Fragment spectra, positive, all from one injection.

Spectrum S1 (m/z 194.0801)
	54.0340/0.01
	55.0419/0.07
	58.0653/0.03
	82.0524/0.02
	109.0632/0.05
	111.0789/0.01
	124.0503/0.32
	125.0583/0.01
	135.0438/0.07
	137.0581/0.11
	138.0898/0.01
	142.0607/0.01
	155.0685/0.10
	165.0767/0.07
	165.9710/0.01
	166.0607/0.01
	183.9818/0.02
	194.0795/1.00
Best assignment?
Unassigned. RT = 4.0 min

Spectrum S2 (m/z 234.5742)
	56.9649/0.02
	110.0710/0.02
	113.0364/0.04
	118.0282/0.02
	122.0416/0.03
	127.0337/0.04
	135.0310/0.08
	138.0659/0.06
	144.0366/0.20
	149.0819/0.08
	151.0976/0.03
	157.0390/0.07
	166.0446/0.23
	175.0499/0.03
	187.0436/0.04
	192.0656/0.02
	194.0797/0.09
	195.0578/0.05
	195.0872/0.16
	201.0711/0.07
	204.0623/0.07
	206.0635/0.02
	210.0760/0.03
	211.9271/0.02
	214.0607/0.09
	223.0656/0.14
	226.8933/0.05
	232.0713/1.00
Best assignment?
No annotation. RT = 4.1 min

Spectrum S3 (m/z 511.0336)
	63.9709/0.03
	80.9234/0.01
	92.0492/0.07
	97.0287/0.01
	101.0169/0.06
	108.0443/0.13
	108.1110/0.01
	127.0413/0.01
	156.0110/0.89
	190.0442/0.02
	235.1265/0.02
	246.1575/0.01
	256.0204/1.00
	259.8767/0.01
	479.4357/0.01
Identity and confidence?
Possibly a dimer of the ion at 256.0204. RT = 4.1 min

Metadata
Run type: pooled QC
Method: laboratory 16
Title: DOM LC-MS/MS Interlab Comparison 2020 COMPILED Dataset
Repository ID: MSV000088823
